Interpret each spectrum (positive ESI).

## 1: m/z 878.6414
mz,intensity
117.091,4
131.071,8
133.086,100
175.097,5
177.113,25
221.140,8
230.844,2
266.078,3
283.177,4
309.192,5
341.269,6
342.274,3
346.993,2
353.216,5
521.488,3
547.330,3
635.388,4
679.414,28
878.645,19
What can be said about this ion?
Tentative composition C43H92NO16+. Confidence 0.61. Retention time: 11.6 min.
Structure candidates for C43H88O16 [M+NH4]+, most likely first: 32% CCCCCCCCCCCCCOCCOCCOCCOCCOCCOCCOCCOCCOCCOCCOCCOCCOCCOCCOCCO | 68% none of these
Assigned peaks: 131.071: C6H11O3+ | 133.086: C6H13O3+ | 175.097: C8H15O4+ | 177.113: C8H17O4+ | 309.192: C14H29O7+ | 341.269: C20H37O4+ | 353.216: C16H33O8+ | 679.414: C30H63O16+ | 878.645: C43H92NO16+ (precursor)

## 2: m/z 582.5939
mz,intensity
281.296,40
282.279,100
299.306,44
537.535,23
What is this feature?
Tentatively N-[2-(hexadecanoylamino)ethyl]octadecanamide, CCCCCCCCCCCCCCCCCC(=O)NCCNC(=O)CCCCCCCCCCCCCCC or a related isomer (C36H72N2O2, [M+NH4]+). Confidence 0.65. Retention time: 11.6 min.
Structure candidates for C36H72N2O2 [M+NH4]+, most likely first: 65% N-[2-(hexadecanoylamino)ethyl]octadecanamide, CCCCCCCCCCCCCCCCCC(=O)NCCNC(=O)CCCCCCCCCCCCCCC | 35% none of these
Assigned peaks: 281.296: C18H37N2+ | 282.279: C18H36NO+ | 299.306: C18H39N2O+ | 537.535: C34H69N2O2+ (C2H7N lost)

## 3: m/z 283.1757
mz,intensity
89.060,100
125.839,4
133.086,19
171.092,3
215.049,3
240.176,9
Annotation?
Tentatively Hexaethylene glycol, OCCOCCOCCOCCOCCOCCO (C12H26O7, [M+H]+). Likely class: Organooxygen compounds. Confidence 0.66. Retention time: 11.6 min.
Structure candidates for C12H26O7 [M+H]+, most likely first: 66% Hexaethylene glycol, OCCOCCOCCOCCOCCOCCO | 34% none of these
Assigned peaks: 89.060: C4H9O2+ | 133.086: C6H13O3+

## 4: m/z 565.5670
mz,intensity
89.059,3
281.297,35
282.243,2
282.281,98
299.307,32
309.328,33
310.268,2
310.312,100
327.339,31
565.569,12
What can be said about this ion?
Composition C36H73N2O2+; not identified further. Retention time: 11.6 min.

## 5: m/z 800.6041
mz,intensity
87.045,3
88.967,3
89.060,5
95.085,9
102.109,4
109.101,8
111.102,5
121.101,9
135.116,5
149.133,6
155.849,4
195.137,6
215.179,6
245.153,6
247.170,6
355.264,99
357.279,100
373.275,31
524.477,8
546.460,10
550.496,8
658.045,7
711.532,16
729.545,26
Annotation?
Tentatively CC(CCC(=O)OC1CCC2(C)C(C1)CC(O)C1C2CC(O)C2(C)C(C(C)CCC(=O)O)CCC12)C1CCC2C3C(O)CC4CC(O)CCC4(C)C3CCC12C or a related isomer (C48H78O8, [M+NH4]+). Confidence 0.51. Retention time: 11.6 min.
Structure candidates for C48H78O8 [M+NH4]+, most likely first: 30% CC(CCC(=O)O)C1CCC2C3C(O)CC4CC(OC(=O)CCC(C)C5CCC6C7C(O)CC8CC(O)CCC8(C)C7CC(O)C56C)CCC4(C)C3CCC12C | 27% CC(CCC(=O)OC1CCC2(C)C(C1)CC(O)C1C2CC(O)C2(C)C(C(C)CCC(=O)O)CCC12)C1CCC2C3C(O)CC4CC(O)CCC4(C)C3CCC12C | 14% CC(CCC(=O)OC1CCC2(C)C(C1)CC(O)C1C2CC(O)C2(C)C(C(C)CCC(=O)O)CCC12)C1CCC2C3CCC4CC(O)CCC4(C)C3CC(O)C12C | 29% none of these
Assigned peaks: 95.085: C7H11+ | 109.101: C8H13+ | 121.101: C9H13+ | 135.116: C10H15+ | 149.133: C11H17+ | 195.137: C12H19O2+ | 215.179: C16H23+ | 245.153: C16H21O2+ | 247.170: C16H23O2+ | 355.264: C24H35O2+ | 357.279: C24H37O2+ | 373.275: C24H37O3+ | 729.545: C48H73O5+ (H9NO3 lost)

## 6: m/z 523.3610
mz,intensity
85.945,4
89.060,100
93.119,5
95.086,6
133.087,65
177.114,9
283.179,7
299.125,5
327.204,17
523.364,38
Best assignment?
Tentative composition C28H52NaO7+. The call may need more than this one scan. Confidence 0.59. Retention time: 11.6 min.
Assigned peaks: 95.086: C7H11+ | 523.364: C28H52NaO7+ (precursor)

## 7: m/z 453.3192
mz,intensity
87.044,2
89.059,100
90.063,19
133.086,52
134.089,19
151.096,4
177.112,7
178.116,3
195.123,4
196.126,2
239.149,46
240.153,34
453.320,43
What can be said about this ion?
Tentative composition C24H46NaO6+. Confidence 0.86. Retention time: 11.6 min.
Structure candidates for C24H46O6 [M+Na]+, most likely first: 17% Sorbitan stearate, CCCCCCCCCCCCCCCCCC(=O)OCC(O)C1OCC(O)C1O | 4% Diglyceryl monooleate, CCCCCCCCC=CCCCCCCCC(=O)OCC(O)COCC(O)CO | 3% 2-(hydroxymethyl)-6-[(Z)-octadec-9-enoxy]oxane-3,4,5-triol, CCCCCCCCC=CCCCCCCCCOC1OC(CO)C(O)C(O)C1O | 76% none of these
Assigned peaks: 195.123: C8H19O5+ | 239.149: C10H23O6+ | 453.320: C24H46NaO6+ (precursor)

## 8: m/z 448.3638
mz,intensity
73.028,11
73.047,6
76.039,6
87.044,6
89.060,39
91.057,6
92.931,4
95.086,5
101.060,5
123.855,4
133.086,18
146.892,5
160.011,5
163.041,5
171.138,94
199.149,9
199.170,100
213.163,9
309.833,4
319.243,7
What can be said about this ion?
Ion C24H50NO6+, likely [M+NH4]+ of C24H46O6; structure open. Likely class: Fatty Acyls. Confidence 0.73. Retention time: 11.6 min.
Structure candidates for C24H46O6 [M+NH4]+, most likely first: 18% 2-[2-(2-octanoyloxyethoxy)ethoxy]ethyl decanoate, CCCCCCCCCC(=O)OCCOCCOCCOC(=O)CCCCCCC | 82% none of these
Assigned peaks: 73.028: C3H5O2+ | 87.044: C4H7O2+ | 95.086: C7H11+ | 101.060: C5H9O2+ | 171.138: C10H19O2+ | 199.149: C15H19+ | 199.170: C12H23O2+ | 213.163: C16H21+

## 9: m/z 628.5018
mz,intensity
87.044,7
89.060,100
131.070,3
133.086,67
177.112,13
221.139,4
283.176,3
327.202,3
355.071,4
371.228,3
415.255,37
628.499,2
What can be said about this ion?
Tentatively CCCCCCCCCCCCCCOCCOCCOCCOCCOCCOCCOCCOCCOCCO or a related isomer (C32H66O10, [M+NH4]+). Likely class: Organooxygen compounds. Confidence 0.65. Retention time: 11.6 min.
Structure candidates for C32H66O10 [M+NH4]+, most likely first: 65% CCCCCCCCCCCCCCOCCOCCOCCOCCOCCOCCOCCOCCOCCO | 35% none of these
Assigned peaks: 87.044: C4H7O2+ | 89.060: C4H9O2+ | 133.086: C6H13O3+ | 177.112: C8H17O4+ | 415.255: C18H39O10+ | 628.499: C32H70NO10+ (precursor)

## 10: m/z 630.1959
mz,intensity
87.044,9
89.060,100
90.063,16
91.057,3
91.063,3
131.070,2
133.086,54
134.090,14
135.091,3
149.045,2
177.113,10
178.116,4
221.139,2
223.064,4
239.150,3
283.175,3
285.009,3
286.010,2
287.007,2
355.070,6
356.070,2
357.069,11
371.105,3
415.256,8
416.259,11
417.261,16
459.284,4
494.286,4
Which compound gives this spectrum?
By mass alone: 133.086 C6H13O3+, 89.060 C4H9O2+, 87.044 C4H7O2+. Possible markers: 133.086 (polyethylene glycol unit), 89.060 (polyethylene glycol unit). No formula scored well. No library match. Retention time: 11.6 min.

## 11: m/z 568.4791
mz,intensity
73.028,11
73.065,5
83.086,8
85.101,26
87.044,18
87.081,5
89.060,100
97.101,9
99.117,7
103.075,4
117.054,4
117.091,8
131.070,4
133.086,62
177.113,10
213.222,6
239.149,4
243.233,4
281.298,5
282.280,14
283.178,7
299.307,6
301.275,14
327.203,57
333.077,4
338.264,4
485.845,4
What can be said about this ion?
Tentatively CCCCCCCCCCCCCCCCOCCOCCOCCOCCOCCOCCOCCO or a related isomer (C30H62O8, [M+NH4]+). Likely class: Organooxygen compounds. Confidence 0.66. Retention time: 11.7 min.
Structure candidates for C30H62O8 [M+NH4]+, most likely first: 66% CCCCCCCCCCCCCCCCOCCOCCOCCOCCOCCOCCOCCO | 34% none of these
Assigned peaks: 73.028: C3H5O2+ | 73.065: C4H9O+ | 83.086: C6H11+ | 85.101: C6H13+ | 87.044: C4H7O2+ | 87.081: C5H11O+ | 97.101: C7H13+ | 99.117: C7H15+ | 103.075: C5H11O2+ | 117.054: C5H9O3+ | 117.091: C6H13O2+ | 213.222: C14H29O+ | 239.149: C10H23O6+ | 282.280: C18H36NO+

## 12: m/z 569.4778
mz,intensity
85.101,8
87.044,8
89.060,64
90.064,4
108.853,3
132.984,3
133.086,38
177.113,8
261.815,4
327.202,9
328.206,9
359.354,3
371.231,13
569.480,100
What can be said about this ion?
By mass alone: 133.086 C6H13O3+, 89.060 C4H9O2+, 87.044 C4H7O2+, 85.101 C6H13+. Possible markers: 133.086 (polyethylene glycol unit), 89.060 (polyethylene glycol unit). No formula scored well. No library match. Retention time: 11.7 min.

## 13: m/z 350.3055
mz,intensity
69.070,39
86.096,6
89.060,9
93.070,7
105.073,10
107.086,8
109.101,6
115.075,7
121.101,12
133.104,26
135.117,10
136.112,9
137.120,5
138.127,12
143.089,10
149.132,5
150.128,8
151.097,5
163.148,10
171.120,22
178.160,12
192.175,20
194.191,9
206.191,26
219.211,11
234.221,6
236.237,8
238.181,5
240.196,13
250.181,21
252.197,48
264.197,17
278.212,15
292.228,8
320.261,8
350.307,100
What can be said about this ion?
Ion C22H40NO2+, likely [M+H]+ of C22H39NO2; structure open. Confidence 0.81. Retention time: 11.7 min.
Assigned peaks: 69.070: C5H9+ | 86.096: C5H12N+ | 93.070: C7H9+ | 107.086: C8H11+ | 109.101: C8H13+ | 115.075: C6H11O2+ | 121.101: C9H13+ | 135.117: C10H15+ | 136.112: C9H14N+ | 138.127: C9H16N+ | 149.132: C11H17+ | 150.128: C10H16N+ | 163.148: C12H19+ | 178.160: C12H20N+ | 192.175: C13H22N+ | 194.191: C13H24N+ | 206.191: C14H24N+ | 219.211: C16H27+ | 234.221: C16H28N+ | 236.237: C16H30N+ | 238.181: C14H24NO2+ | 240.196: C14H26NO2+ | 250.181: C15H24NO2+ | 252.197: C15H26NO2+ (C7H14 lost) | 278.212: C17H28NO2+ (C5H12 lost) | 292.228: C18H30NO2+ (C4H10 lost) | 350.307: C22H40NO2+ (precursor)

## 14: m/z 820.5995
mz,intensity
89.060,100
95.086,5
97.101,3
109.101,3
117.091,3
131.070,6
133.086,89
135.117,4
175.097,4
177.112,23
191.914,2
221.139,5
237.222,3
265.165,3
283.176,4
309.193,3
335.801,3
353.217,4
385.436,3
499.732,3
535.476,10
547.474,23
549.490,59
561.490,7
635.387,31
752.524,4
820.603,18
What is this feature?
By mass alone: 133.086 C6H13O3+, 131.070 C6H11O3+, 95.086 C7H11+, 89.060 C4H9O2+. Possible markers: 133.086 (polyethylene glycol unit), 89.060 (polyethylene glycol unit). No formula scored well. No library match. Retention time: 11.7 min.

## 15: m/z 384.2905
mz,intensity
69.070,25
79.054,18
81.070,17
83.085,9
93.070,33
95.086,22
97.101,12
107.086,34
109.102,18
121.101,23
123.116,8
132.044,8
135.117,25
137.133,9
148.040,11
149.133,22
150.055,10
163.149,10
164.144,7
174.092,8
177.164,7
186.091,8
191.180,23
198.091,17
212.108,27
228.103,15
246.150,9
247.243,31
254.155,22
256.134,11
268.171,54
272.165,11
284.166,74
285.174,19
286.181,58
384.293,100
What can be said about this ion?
By mass alone: 164.144 C11H18N+, 149.133 C11H17+, 137.133 C10H17+, 135.117 C10H15+, 121.101 C9H13+, 109.102 C8H13+, 107.086 C8H11+, 97.101 C7H13+, 95.086 C7H11+, 93.070 C7H9+, 83.085 C6H11+, 81.070 C6H9+, 79.054 C6H7+, 69.070 C5H9+. No formula scored well. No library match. Retention time: 11.7 min.

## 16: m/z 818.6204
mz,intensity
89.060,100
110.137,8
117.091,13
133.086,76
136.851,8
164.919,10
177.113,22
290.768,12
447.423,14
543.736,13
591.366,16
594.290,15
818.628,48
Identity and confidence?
By mass alone: 133.086 C6H13O3+, 117.091 C6H13O2+, 89.060 C4H9O2+. Possible markers: 133.086 (polyethylene glycol unit), 89.060 (polyethylene glycol unit). No formula scored well. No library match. Retention time: 11.7 min.

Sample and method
Organism: Burkholderia
Mass spectrometer: Orbitrap ID-X
Method: Orbitrap ID-X LC-MS/MS
Extract: butanol
Medium: 2S4G
Study: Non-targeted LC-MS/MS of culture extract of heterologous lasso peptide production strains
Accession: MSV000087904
